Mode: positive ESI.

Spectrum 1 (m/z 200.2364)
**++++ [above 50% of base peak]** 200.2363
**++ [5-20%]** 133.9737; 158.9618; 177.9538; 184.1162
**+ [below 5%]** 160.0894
Tentative composition C13H30N+. RT = 14.3 min

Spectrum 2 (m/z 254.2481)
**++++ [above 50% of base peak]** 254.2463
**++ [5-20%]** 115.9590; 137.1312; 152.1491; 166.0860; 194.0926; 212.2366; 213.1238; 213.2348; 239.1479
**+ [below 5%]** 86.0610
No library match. Formula: undetermined. Neutral losses: C2H2O to 212.2366. RT = 14.4 min

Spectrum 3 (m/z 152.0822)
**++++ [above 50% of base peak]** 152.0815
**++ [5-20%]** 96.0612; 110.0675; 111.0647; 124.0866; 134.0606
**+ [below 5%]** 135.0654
Tentative composition C7H10N3O+. A better scan would help confirm this. RT = 14.4 min

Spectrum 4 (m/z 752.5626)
**++++ [above 50% of base peak]** 361.2704 [C23H37O3+]; 752.5583 [C43H79NO7P+ (precursor)]
**+++ [20-50%]** 184.0748; 392.2898 [C20H43NO4P+]; 611.5419 [C41H71O3+]
**++ [5-20%]** 81.0666; 125.0024; 337.2762; 339.2865 [C21H39O3+]; 362.2746; 389.3059 [C25H41O3+]; 393.3013; 466.3275 [C23H49NO6P+]; 484.2883; 495.2626; 612.5378; 613.5576 [C41H73O3+]; 615.5474 [C37H76O4P+]; 749.5152; 749.6218; 750.5668
**+ [below 5%]** 117.0692 [C9H9+]; 119.0882; 171.1234; 175.1482 [C13H19+]; 285.2206 [C20H29O+]; 307.3004 [C21H39O+]; 331.2701; 363.2750; 420.3269; 607.5613; 614.5569; 748.5145; 748.6261; 750.5107; 750.6424
Tentative composition C43H79NO7P+. Confidence 0.65. RT = 14.4 min

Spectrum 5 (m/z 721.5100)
**++++ [above 50% of base peak]** 685.4354
**+++ [20-50%]** 495.2680 [C30H40O4P+]; 551.3265 [C34H48O4P+]; 607.3885 [C38H56O4P+]; 663.4529 [C42H64O4P+ loss of C2H6N2]
**++ [5-20%]** 184.0737; 383.1437; 439.2022 [C26H32O4P+]; 496.2787; 552.3338; 608.3960; 664.4570; 686.4390; 721.5149
**+ [below 5%]** 95.0839; 164.0084; 251.0428; 327.0767; 440.2091; 496.2386; 665.4566; 681.4771
Tentative composition C44H70N2O4P+. This ion alone may not settle the call. Confidence 0.79. RT = 14.5 min

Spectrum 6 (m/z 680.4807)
**++++ [above 50% of base peak]** 663.4550 [C42H64O4P+ loss of NH3]
**+++ [20-50%]** 439.2023 [C26H32O4P+]; 495.2675 [C30H40O4P+]; 551.3293 [C34H48O4P+]; 607.3903 [C38H56O4P+ loss of C4H11N]; 664.4595
**++ [5-20%]** 327.0783; 383.1399 [C22H24O4P+]; 440.2075; 496.2683; 552.3316; 608.3958; 665.4589
**+ [below 5%]** 384.1450; 495.2069; 609.3975
Likely Tris(2,4-di-tert-butylphenyl)phosphate, CC(C)(C)c1ccc(OP(=O)(Oc2ccc(C(C)(C)C)cc2C(C)(C)C)Oc2ccc(C(C)(C)C)cc2C(C)(C)C)c(C(C)(C)C)c1 or a close isomer (C42H63O4P, [M+NH4]+). Confidence 0.85. RT = 14.5 min.
Possible structures for C42H63O4P [M+NH4]+ (probability): 39% Tris(2,4-di-tert-butylphenyl)phosphate, CC(C)(C)c1ccc(OP(=O)(Oc2ccc(C(C)(C)C)cc2C(C)(C)C)Oc2ccc(C(C)(C)C)cc2C(C)(C)C)c(C(C)(C)C)c1; 61% something else

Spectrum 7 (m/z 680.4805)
**++++ [above 50% of base peak]** 663.4548 [C42H64O4P+ loss of NH3]
**+++ [20-50%]** 495.2668 [C30H40O4P+]; 551.3289 [C34H48O4P+]; 607.3906 [C38H56O4P+ loss of C4H11N]; 664.4595
**++ [5-20%]** 327.0784; 383.1422 [C22H24O4P+]; 439.2033 [C26H32O4P+]; 440.2063; 496.2711; 552.3329; 608.3940; 665.4610
**+ [below 5%]** 251.0474
Likely Tris(2,4-di-tert-butylphenyl)phosphate, CC(C)(C)c1ccc(OP(=O)(Oc2ccc(C(C)(C)C)cc2C(C)(C)C)Oc2ccc(C(C)(C)C)cc2C(C)(C)C)c(C(C)(C)C)c1 or a close isomer (C42H63O4P, [M+NH4]+). Confidence 0.84. RT = 14.5 min.
Possible structures for C42H63O4P [M+NH4]+ (probability): 39% Tris(2,4-di-tert-butylphenyl)phosphate, CC(C)(C)c1ccc(OP(=O)(Oc2ccc(C(C)(C)C)cc2C(C)(C)C)Oc2ccc(C(C)(C)C)cc2C(C)(C)C)c(C(C)(C)C)c1; 61% something else

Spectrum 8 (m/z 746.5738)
**++++ [above 50% of base peak]** 184.0721; 605.5474 [C39H73O4+]
**+++ [20-50%]** 83.0599; 87.0538; 606.5553 [C35H77NO4P+]; 663.4582; 746.5724 [C41H81NO8P+ (precursor)]
**++ [5-20%]** 149.1292; 341.3217 [C25H41+]; 439.2101; 495.2645; 551.3352; 603.5335 [C39H71O4+]; 604.5215; 607.3948; 607.5632 [C39H75O4+]; 608.3901; 664.4567; 685.4368; 743.5134; 744.5615
**+ [below 5%]** 80.0484 [C5H6N+]; 84.0474; 87.0899; 95.0810; 123.1151; 186.1241; 309.3033; 310.3145; 327.0823; 339.2943; 361.2664; 383.1229; 392.2639; 552.3329; 608.5576 [C38H74NO4+]
Tentative composition C41H81NO8P+. Likely class: Glycerophospholipids. Confidence 0.75. RT = 14.5 min

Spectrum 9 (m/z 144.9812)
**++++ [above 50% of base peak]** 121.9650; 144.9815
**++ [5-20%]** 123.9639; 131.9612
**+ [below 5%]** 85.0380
Reads as inorganic or metal-containing ion. Confidence 0.80. RT = 14.6 min

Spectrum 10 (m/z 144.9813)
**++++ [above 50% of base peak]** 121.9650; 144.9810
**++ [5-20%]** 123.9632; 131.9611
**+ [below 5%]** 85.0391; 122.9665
Reads as inorganic or metal-containing ion. Confidence 0.80. RT = 14.6 min

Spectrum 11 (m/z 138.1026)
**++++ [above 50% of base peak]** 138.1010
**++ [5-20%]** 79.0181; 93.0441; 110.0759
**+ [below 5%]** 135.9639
Tentative composition C7H12N3+. A better scan would help confirm this. RT = 14.6 min

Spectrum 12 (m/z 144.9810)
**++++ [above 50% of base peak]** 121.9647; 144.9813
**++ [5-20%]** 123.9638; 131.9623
Reads as inorganic or metal-containing ion. Confidence 0.80. RT = 14.6 min

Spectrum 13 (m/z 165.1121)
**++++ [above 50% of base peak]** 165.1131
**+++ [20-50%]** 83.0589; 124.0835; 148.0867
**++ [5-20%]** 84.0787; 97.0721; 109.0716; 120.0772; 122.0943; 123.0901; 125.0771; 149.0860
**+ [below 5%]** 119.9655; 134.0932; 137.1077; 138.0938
Tentative composition C8H13N4+. A better scan would help confirm this. RT = 14.6 min

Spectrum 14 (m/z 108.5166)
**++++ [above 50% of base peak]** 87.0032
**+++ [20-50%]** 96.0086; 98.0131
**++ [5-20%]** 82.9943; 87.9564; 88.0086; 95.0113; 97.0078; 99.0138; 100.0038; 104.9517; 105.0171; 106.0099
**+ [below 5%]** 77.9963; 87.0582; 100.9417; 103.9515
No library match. Formula: undetermined. RT = 14.7 min

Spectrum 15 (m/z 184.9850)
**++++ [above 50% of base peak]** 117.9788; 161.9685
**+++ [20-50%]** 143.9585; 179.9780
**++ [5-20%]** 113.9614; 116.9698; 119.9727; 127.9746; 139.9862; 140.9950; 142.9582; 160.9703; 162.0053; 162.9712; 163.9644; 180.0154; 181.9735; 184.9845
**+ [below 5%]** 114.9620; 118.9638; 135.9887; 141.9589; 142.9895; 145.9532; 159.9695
Reads as inorganic or metal-containing ion. Confidence 0.80. RT = 14.7 min

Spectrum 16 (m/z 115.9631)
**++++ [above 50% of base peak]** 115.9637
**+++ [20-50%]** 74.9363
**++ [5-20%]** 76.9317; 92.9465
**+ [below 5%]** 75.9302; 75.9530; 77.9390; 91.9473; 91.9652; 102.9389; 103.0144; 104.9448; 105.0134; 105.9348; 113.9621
Reads as inorganic or metal-containing ion. Confidence 0.80. RT = 14.7 min

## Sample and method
Source: Homo sapiens
Instrument: maXis
Sample: blank injection
Extract: ethyl acetate and methanol
Method: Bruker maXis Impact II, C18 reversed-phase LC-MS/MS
Material: sputum
Clinical group: cystic fibrosis
Study: Longitudinal CF Sputum Samples
